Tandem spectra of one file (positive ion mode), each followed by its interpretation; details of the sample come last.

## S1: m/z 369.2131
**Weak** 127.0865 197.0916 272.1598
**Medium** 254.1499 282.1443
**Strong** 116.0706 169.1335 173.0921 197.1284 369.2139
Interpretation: [M+H]+ of C17H28N4O5; probably Pro-Val-Gly-Pro, CC(C)C(NC(=O)C1CCCN1)C(=O)NCC(=O)N1CCCC1C(=O)O or a near isomer. Class: Polypeptides. tR 0.8 min.
Ranked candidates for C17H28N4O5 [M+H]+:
  Pro-Val-Gly-Pro, CC(C)C(NC(=O)C1CCCN1)C(=O)NCC(=O)N1CCCC1C(=O)O 75%
  not listed 25%
Peak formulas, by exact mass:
  m/z 116.0706 C5H10NO2+
  m/z 127.0865 C6H11N2O+
  m/z 169.1335 C9H17N2O+
  m/z 173.0921 C7H13N2O3+
  m/z 197.0916 C9H13N2O3+
  m/z 197.1284 C10H17N2O2+
  m/z 254.1499 C12H20N3O3+
  m/z 272.1598 C12H22N3O4+ (C5H7NO lost)
  m/z 282.1443 C13H20N3O4+ (C4H9NO lost)
  m/z 369.2139 precursor

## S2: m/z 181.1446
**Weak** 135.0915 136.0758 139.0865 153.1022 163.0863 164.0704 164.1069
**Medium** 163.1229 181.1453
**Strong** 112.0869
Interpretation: Ion formula probably C9H17N4+. tR 0.5 min.
Peak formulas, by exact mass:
  m/z 112.0869 C5H10N3+ (C4H7N lost)
  m/z 135.0915 C8H11N2+ (CH6N2 lost)
  m/z 181.1453 precursor

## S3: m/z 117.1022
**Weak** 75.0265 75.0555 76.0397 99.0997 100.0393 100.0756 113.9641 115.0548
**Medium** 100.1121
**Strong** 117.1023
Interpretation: Likely formula C5H12N2O ([M+H]+, ion C5H13N2O+). tR 1.0 min.

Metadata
Sample origin: Homo sapiens
MS platform: Q Exactive
Preparation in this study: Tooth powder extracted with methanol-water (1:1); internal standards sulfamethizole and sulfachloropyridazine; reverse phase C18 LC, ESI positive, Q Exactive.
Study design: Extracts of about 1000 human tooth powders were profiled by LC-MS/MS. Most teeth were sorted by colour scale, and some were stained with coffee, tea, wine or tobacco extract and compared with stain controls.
Material: tooth powder
Method: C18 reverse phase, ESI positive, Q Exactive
Clinical group: no disease reported
Extract: methanol-water (1:1)
Data set: phase2 1000 teeth
MassIVE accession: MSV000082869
